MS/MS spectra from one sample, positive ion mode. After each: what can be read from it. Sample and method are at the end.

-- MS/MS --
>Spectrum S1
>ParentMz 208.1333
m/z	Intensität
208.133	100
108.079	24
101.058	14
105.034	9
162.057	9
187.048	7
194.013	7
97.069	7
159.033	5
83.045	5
The ion is C12H18NO2+. A better scan would help confirm this. Retention 40 s.

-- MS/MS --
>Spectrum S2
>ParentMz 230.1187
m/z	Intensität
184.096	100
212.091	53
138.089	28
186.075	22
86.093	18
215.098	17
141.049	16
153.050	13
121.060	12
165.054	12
Unknown. Retention 42 s.

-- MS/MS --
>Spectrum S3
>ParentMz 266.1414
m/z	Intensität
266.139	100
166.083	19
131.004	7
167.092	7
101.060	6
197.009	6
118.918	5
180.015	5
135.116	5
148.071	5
Small ions: 135.116 C10H15+. Retention 47 s.

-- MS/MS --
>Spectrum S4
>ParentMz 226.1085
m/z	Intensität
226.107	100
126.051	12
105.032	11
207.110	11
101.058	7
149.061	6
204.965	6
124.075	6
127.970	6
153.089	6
Best ion formula, uncertain: C11H16NO4+. A better scan would help confirm this. Retention 47 s.

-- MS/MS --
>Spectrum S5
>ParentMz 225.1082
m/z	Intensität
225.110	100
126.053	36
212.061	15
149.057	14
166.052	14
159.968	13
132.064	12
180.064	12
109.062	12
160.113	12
Small ions: 132.064 C5H10NO3+. Retention 48 s.

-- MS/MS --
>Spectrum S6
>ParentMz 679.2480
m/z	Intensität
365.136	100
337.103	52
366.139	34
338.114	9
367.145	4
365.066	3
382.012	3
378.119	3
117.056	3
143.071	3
Ranked ion formulas (unconfirmed): C35H39N2O12+ (score 0.09, explains 80%). Retention 48 s.

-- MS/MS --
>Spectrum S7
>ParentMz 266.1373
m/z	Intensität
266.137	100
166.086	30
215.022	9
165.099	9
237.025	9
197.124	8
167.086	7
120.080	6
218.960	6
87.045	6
Best ion formula, uncertain: C14H20NO4+. A better scan would help confirm this. Retention 48 s.

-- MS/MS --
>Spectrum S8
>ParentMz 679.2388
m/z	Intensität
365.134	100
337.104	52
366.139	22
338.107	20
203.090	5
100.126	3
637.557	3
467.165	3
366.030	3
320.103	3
Best ion formula, uncertain: C35H35N8O5S+. A better scan would help confirm this. Retention 50 s.
Possible structures for C35H34N8O5S [M+H]+ (probability): [C-]#[N+]C(=Cc1cc2c(s1)-c1ccc(N(C)CCOC(=O)NCc3ccc(COc4nc(N)nc5nc[nH]c45)cc3)cc1C2(C)C)C(=O)OC: 13% | COC(=O)C(C#N)=Cc1cc2c(s1)-c1ccc(N(C)CCOC(=O)NCc3ccc(COc4nc(N)nc5nc[nH]c45)cc3)cc1C2(C)C: 7% | other: 80%

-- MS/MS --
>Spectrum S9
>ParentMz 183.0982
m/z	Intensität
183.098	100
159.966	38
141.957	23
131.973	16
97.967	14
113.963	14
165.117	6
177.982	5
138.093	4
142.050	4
Likely inorganic or metal-containing ion. Retention 50 s.

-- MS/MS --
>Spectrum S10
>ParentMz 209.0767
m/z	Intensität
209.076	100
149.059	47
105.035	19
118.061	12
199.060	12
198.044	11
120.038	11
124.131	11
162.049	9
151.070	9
Best ion formula, uncertain: C9H14NaO4+. A better scan would help confirm this. Retention 51 s.

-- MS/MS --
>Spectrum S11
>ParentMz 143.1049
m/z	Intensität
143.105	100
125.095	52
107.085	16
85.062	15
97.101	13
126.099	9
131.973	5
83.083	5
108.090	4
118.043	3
Neutral losses: H2O to 125.095. Small ions: 97.101 C7H13+. Retention 53 s.

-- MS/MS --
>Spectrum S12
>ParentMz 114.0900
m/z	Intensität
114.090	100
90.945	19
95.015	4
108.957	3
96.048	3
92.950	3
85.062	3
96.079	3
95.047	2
Likely inorganic or metal-containing ion. A better scan would help confirm this. Retention 57 s.

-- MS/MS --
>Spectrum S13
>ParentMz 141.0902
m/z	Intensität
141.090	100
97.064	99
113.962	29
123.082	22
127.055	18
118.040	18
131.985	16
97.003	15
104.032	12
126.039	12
Best ion formula, uncertain: C8H13O2+. Retention 69 s.

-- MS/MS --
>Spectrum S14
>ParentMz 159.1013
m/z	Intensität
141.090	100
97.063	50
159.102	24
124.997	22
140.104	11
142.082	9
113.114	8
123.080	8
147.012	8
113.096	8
C8H15O3+; most likely C8H14O3 as [M+H]+. No structure assigned. A better scan would help confirm this. Retention 69 s.
Assigned peaks: 159.102 precursor | 141.090 C8H13O2+ | 123.080 C8H11O+ | 113.096 C7H13O+ | 97.063 C6H9O+

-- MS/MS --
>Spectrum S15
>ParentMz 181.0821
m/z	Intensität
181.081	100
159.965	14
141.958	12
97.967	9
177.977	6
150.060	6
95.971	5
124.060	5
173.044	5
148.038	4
Likely inorganic or metal-containing ion. A better scan would help confirm this. Retention 71 s.

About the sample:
Sample origin: Homo sapiens
Acquired on: maXis
Preparation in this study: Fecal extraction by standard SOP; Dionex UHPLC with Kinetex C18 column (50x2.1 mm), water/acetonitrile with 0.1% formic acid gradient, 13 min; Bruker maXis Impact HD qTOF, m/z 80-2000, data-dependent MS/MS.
Material: feces
Data set: Danone fermentation study
Tags: fecal, fermentation, fermented foods
Repository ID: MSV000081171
